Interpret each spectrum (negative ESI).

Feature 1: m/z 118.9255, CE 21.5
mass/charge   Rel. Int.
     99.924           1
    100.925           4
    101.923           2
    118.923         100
Reads as inorganic or metal-containing ion. Retention 7.8 min.

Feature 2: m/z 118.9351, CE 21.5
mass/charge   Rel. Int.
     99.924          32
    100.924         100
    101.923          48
Reads as inorganic or metal-containing ion. A better scan would help confirm this. The spectrum may be mixed. Retention 7.8 min.

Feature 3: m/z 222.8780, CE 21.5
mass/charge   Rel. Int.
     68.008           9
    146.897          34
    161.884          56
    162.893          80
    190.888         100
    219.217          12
Reads as inorganic or metal-containing ion. Retention 7.8 min.

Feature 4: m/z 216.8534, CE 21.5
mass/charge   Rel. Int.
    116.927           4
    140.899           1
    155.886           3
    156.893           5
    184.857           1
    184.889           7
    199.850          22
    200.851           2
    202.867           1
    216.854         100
Reads as inorganic or metal-containing ion. Retention 7.9 min.

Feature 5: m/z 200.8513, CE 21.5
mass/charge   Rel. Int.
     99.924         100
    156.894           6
Reads as inorganic or metal-containing ion. A better scan would help confirm this. The spectrum may be mixed. Retention 7.9 min.

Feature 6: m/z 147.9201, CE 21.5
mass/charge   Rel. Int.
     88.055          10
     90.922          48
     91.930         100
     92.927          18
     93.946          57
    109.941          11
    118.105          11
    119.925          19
Reads as inorganic or metal-containing ion. Retention 7.9 min.

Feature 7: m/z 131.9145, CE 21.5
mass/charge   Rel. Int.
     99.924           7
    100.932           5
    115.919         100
Reads as inorganic or metal-containing ion. A better scan would help confirm this. Retention 7.9 min.

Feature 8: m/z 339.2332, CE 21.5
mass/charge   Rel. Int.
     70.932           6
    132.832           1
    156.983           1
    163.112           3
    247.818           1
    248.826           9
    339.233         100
Composition C23H31O2-; not identified further. A better scan would help confirm this. Retention 7.9 min.

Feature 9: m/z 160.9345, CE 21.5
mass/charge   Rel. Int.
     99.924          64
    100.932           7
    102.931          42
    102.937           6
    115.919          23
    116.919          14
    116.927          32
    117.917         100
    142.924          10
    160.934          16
Reads as inorganic or metal-containing ion. The spectrum may be mixed. Retention 7.9 min.

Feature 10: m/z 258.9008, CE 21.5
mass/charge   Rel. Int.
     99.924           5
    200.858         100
Reads as inorganic or metal-containing ion. A better scan would help confirm this. Retention 7.9 min.

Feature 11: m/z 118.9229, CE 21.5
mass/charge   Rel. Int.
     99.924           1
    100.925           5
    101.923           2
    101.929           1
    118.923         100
Reads as inorganic or metal-containing ion. Retention 7.9 min.

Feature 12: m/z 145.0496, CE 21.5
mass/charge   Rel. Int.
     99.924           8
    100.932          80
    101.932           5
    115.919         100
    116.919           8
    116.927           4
Reads as inorganic or metal-containing ion. The spectrum may be mixed. Retention 7.9 min.

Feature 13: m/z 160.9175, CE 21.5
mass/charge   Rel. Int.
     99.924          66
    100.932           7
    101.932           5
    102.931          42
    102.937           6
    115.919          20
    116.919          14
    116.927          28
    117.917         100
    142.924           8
Reads as inorganic or metal-containing ion. The spectrum may be mixed. Retention 7.9 min.

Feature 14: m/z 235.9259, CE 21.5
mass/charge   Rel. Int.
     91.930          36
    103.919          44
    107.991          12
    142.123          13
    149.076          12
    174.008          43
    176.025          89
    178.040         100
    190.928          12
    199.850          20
Reads as inorganic or metal-containing ion. A better scan would help confirm this. Retention 7.9 min.

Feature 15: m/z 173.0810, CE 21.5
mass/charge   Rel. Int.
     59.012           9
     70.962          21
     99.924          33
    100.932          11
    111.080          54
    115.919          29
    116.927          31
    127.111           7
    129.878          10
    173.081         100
Reads as inorganic or metal-containing ion. Retention 7.9 min.

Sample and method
Organism: Solanum lycopersicum
Acquired on: Thermo Q Exactive Plus Orbitrap
Treatment: hypoxia (48 h waterlogging)
Material: roots
Extract: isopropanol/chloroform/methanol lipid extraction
Strain: Moneymaker
Method: C30 reversed phase, negative mode
Sample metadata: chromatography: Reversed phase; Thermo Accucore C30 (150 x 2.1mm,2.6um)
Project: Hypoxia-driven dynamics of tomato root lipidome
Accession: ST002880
